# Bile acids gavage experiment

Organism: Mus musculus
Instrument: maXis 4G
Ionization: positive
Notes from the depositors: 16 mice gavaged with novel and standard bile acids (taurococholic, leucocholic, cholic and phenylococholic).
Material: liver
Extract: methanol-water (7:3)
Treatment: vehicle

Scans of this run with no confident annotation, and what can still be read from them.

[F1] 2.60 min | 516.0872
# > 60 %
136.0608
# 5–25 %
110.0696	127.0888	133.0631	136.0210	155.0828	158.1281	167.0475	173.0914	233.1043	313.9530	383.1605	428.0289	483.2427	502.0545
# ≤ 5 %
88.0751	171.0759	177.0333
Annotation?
Low-mass fragments fit 173.0914 C7H13N2O3+, 158.1281 C7H16N3O+.

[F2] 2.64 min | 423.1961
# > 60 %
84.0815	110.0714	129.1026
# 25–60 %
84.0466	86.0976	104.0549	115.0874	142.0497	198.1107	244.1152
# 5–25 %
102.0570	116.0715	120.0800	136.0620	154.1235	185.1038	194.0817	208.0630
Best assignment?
Low-mass fragments fit 154.1235 C9H16NO+, 142.0497 C6H8NO3+, 129.1026 C6H13N2O+, 120.0800 C8H10N+, 116.0715 C5H10NO2+, 115.0874 C5H11N2O+, 84.0815 C5H10N+.

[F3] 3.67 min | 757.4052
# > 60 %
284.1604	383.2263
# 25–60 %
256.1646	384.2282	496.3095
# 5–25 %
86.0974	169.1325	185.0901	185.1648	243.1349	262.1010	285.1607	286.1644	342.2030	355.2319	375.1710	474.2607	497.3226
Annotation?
Low-mass fragments fit 86.0974 C5H12N+.

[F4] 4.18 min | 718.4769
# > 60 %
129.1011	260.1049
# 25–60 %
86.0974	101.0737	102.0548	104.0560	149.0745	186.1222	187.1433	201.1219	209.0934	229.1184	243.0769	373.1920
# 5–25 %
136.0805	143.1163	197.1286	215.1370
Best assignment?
Low-mass fragments fit 102.0548 C4H8NO2+, 86.0974 C5H12N+.

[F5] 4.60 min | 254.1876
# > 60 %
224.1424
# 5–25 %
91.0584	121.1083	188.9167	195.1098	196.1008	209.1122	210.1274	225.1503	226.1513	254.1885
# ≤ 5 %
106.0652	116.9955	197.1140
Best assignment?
Candidate ion formulas, none certain: C18H24N+ (score 0.54, explains 45%). The first would be C18H23N as [M+H]+. Assuming C18H24N+: fragments: 224.1424 C16H18N+, 210.1274 C15H16N+, 106.0652 C7H8N+.

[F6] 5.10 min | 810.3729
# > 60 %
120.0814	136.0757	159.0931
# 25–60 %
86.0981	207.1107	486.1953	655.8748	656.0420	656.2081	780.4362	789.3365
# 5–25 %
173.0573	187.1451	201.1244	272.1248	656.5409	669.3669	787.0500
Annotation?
Low-mass fragments fit 120.0814 C8H10N+.

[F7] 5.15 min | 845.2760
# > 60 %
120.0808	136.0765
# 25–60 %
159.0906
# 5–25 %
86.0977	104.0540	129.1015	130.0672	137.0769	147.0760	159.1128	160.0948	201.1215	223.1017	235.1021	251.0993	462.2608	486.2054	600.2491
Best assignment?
Low-mass fragments fit 147.0760 C5H11N2O3+, 136.0765 C8H10NO+, 120.0808 C8H10N+.

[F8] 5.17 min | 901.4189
# > 60 %
120.0820	136.0759 [C8H10NO+]
# 25–60 %
137.0789	159.0899
# 5–25 %
86.0992	104.0532	129.1038	130.0648 [C9H8N+]	133.0764 [C8H9N2+]	147.0758 [C5H11N2O3+]	213.1555	226.0808	243.1090	301.1218	421.1616	449.1642	566.2423	765.0322
Annotation?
Tentative composition C49H57N8O9+.

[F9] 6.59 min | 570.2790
# > 60 %
184.0730
# 25–60 %
104.1075 [C5H14NO+]
# 5–25 %
86.0974 [C5H12N+]	106.0529	117.0681	133.1038	143.0845 [C11H11+]	146.9821	147.1161 [C11H15+]	171.1166 [C13H15+]	173.0221	185.0738	185.1305	269.2251 [C20H29+]	385.2704	481.2281	509.2607	510.2671
Identity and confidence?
C28H45NO9P+; most likely C28H44NO9P as [M+H]+. No structure assigned. Likely class: Glycerophospholipids. This scan alone may not settle the call.

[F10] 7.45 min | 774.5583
# > 60 %
184.0726
# 5–25 %
86.0964 [C5H12N+]	103.0772	111.0946	137.0972	138.0509	146.9790	185.0761	300.2918	313.0616	362.9913	420.1361	436.7691	548.3684 [C28H55NO7P+]	557.0079	623.5159 [C38H72O4P+]	693.9823	756.5599
Which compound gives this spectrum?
C42H81NO9P+; most likely C42H80NO9P as [M+H]+. No structure assigned. Likely class: Glycerophospholipids.

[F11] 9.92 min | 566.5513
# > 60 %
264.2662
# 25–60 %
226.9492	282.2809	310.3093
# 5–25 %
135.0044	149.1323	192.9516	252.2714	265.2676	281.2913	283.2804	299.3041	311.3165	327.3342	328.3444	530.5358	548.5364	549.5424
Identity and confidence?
Low-mass fragments fit 149.1323 C11H17+.

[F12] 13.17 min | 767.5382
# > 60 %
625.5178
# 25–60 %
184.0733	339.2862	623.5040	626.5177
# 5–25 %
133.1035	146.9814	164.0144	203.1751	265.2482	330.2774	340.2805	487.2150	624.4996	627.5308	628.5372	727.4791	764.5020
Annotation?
Tentative composition C43H77NO8P+. Likely class: Glycerophospholipids. The selected precursor is its M+1 isotope peak.

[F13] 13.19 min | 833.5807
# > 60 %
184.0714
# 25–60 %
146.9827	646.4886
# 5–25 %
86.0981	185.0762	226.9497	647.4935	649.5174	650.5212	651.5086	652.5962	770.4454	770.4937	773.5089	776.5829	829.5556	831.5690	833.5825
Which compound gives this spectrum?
Tentative composition C48H83NO8P+. The selected precursor is its M+1 isotope peak.
